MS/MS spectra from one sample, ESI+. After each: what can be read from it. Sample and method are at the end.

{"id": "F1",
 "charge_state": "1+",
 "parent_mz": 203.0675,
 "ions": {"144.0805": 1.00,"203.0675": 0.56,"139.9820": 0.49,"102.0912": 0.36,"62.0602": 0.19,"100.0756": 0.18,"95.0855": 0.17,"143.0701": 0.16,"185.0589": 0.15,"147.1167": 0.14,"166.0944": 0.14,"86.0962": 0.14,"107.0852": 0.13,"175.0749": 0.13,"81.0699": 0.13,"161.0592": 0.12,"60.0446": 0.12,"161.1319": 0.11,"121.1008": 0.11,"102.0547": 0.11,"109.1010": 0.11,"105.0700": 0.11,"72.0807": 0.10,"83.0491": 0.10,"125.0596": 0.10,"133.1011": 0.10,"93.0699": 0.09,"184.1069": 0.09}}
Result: By mass alone: 125.0596 C7H9O2+, 107.0852 C8H11+, 105.0700 C8H9+, 102.0547 C4H8NO2+, 100.0756 C5H10NO+, 95.0855 C7H11+, 93.0699 C7H9+, 86.0962 C5H12N+, 83.0491 C5H7O+, 81.0699 C6H9+, 72.0807 C4H10N+, 62.0602 C2H8NO+, 60.0446 C2H6NO+. No formula scored well. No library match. Observed at 2.4 min.

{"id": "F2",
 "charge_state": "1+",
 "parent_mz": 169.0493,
 "ions": {"169.0494": [1.00, "C8H9O4+ precursor"],"123.0439": [0.31, "C7H7O2+ (CH2O2 lost)"],"151.0751": 0.29,"111.0439": [0.21, "C6H7O2+ (C2H2O2 lost)"],"79.0541": [0.17, "C6H7+ (C2H2O4 lost)"],"123.0802": 0.16,"151.0388": [0.14, "C8H7O3+ (H2O lost)"],"95.0854": 0.10,"95.0490": [0.09, "C6H7O+ (C2H2O3 lost)"],"109.0283": [0.09, "C6H5O2+ (C2H4O2 lost)"],"109.0647": 0.07,"81.0698": [0.07, "C6H9+ (C2O4 lost)"],"83.0490": [0.06, "C5H7O+ (C3H2O3 lost)"],"107.0490": [0.05, "C7H7O+ (CH2O3 lost)"],"59.0493": 0.05,"133.0646": 0.05,"105.0698": 0.05,"141.0545": [0.04, "C7H9O3+ (CO lost)"],"146.9612": 0.04,"81.0334": [0.04, "C5H5O+ (C3H4O3 lost)"],"67.0543": [0.04, "C5H7+ (C3H2O4 lost)"],"127.0387": [0.04, "C6H7O3+ (C2H2O lost)"],"93.0334": [0.04, "C6H5O+ (C2H4O3 lost)"],"122.0678": 0.03,"109.1011": 0.03,"128.9506": 0.03,"85.0283": [0.03, "C4H5O2+ (C4H4O2 lost)"],"133.1009": 0.03}}
Result: Ion C8H9O4+, likely [M+H]+ of C8H8O4; structure open. (p = 0.81). Observed at 2.5 min.
Structure candidates for C8H8O4 [M+H]+, most likely first: Norcantharidin, O=C1OC(=O)C2C3CCC(O3)C12, p=10% | 5,7,9-trioxatricyclo[6.3.0.02,6]undec-10-en-4-one, O=C1CC2C(O1)OC1OC=CC12, p=4% | none of these, p=86%

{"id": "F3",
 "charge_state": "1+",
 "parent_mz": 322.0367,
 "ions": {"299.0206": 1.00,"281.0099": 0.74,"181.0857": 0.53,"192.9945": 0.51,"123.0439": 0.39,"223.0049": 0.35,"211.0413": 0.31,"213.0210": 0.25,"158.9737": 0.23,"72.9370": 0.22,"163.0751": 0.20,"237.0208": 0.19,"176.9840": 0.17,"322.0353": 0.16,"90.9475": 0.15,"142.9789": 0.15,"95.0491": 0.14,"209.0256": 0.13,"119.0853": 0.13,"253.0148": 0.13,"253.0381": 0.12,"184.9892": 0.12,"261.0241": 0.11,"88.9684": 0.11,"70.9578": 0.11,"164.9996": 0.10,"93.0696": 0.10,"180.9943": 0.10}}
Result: Reads as iron adduct ion (FeC13H16NO5+). (p = 0.79). Observed at 2.5 min.

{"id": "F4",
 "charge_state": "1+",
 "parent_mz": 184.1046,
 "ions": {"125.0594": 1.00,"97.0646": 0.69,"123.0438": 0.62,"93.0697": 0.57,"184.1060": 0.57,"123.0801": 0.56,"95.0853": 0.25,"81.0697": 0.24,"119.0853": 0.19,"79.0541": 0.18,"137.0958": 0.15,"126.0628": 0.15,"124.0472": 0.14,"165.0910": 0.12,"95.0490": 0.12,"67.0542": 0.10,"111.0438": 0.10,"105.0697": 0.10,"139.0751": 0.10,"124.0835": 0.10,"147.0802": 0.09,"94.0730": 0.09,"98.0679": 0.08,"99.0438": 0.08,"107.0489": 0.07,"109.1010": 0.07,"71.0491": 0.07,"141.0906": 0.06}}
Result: Ion C10H15O3+, likely [M+H]+ of C10H14O3; structure open. What was isolated is the M+1 isotope of that ion. (p = 0.92). Observed at 2.5 min.

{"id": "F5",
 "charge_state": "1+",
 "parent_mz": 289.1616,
 "ions": {"195.0987": [1.00, "C7H11N6O+ (C3H10O3 lost)"],"165.0881": 0.96,"163.0724": 0.70,"151.0725": 0.44,"225.1092": [0.20, "C8H13N6O2+ (C2H8O2 lost)"],"181.0836": [0.12, "C8H11N3O2+•"],"239.1247": [0.10, "C9H15N6O2+ (CH6O2 lost)"],"271.0597": 0.08,"177.0882": [0.07, "C7H9N6+ (C3H12O4 lost)"],"227.1251": [0.06, "C8H15N6O2+ (C2H6O2 lost)"],"243.0621": 0.06,"257.1357": [0.06, "C9H17N6O3+ (CH4O lost)"],"113.0595": [0.05, "C6H9O2+ (C4H12N6O2 lost)"],"90.9766": 0.04,"196.1012": 0.04,"123.0440": 0.04,"114.0628": 0.03,"207.0981": 0.03}}
Result: Tentatively COCNc1nc(NCOC)nc(N(CO)COC)n1 or a related isomer (C10H20N6O4, [M+H]+). Class: Organooxygen compounds. (p = 0.50). Observed at 2.5 min.
Structure candidates for C10H20N6O4 [M+H]+, most likely first: COCNc1nc(NCOC)nc(N(CO)COC)n1, p=33% | COCN(CO)c1nc(N)nc(N(COC)COC)n1, p=23% | none of these, p=44%

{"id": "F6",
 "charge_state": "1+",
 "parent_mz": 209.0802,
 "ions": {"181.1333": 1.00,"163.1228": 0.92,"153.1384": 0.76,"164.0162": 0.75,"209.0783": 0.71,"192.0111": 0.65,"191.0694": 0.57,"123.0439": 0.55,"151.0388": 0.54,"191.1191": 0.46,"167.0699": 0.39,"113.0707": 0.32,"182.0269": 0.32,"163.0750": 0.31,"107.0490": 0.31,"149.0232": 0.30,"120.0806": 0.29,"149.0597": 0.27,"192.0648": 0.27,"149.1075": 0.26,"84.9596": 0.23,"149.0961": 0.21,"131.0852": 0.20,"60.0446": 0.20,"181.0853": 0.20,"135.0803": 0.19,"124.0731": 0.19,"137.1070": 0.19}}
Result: Losses from the precursor: H2O to 191.0694, C2H2O to 167.0699, CH2O2 to 163.0750, C2H4O2 to 149.0597. By mass alone: 149.0961 C10H13O+, 135.0803 C9H11O+, 131.0852 C10H11+, 123.0439 C7H7O2+, 113.0707 C5H9N2O+, 107.0490 C7H7O+, 60.0446 C2H6NO+. No formula scored well. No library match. Observed at 2.5 min.

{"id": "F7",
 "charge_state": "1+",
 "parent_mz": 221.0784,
 "ions": {"181.0856": [1.00, "C10H13O3+ (HNaO lost)"],"221.0786": [0.72, "C10H14NaO4+ precursor"],"123.0439": [0.16, "C7H7O2+ (C3H7NaO2 lost)"],"111.0439": [0.08, "C6H7O2+ (C4H7NaO2 lost)"],"175.0749": 0.08,"163.0751": [0.07, "C10H11O2+ (H3NaO2 lost)"],"135.0803": [0.06, "C9H11O+ (CH3NaO3 lost)"],"80.0260": 0.06,"203.0679": [0.05, "C10H12NaO3+ (H2O lost)"],"204.0650": 0.05,"69.0335": [0.04, "C4H5O+ (C6H9NaO3 lost)"],"121.0646": 0.04,"107.0853": 0.04,"93.0699": 0.04,"119.0489": 0.04,"193.0853": 0.03,"123.1166": 0.03,"139.0750": 0.03}}
Result: Ion C10H14NaO4+, likely [M+Na]+ of C10H14O4; structure open. This scan alone may not settle the call. (p = 0.88). Observed at 2.5 min.

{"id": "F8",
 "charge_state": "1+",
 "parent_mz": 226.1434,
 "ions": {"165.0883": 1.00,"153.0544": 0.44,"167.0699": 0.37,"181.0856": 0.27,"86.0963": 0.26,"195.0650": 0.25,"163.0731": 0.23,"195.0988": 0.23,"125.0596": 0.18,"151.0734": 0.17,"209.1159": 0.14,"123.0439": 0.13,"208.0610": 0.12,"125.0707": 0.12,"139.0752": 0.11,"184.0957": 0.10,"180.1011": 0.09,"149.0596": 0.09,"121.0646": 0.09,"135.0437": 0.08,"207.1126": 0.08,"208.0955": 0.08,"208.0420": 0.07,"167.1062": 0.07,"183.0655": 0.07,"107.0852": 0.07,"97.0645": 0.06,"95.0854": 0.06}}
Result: Ion formula probably C12H20NO3+. Some main peaks are unassigned, so the spectrum may be mixed. Observed at 2.5 min.

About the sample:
Species: Alternaria
MS platform: Q Exactive
Sample metadata: material: fungal culture extract; time: 3 weeks; extract: ethyl acetate; method: C18 reverse phase, positive ESI, Q Exactive
Title: Chemical and Genetic Fungal Diversity
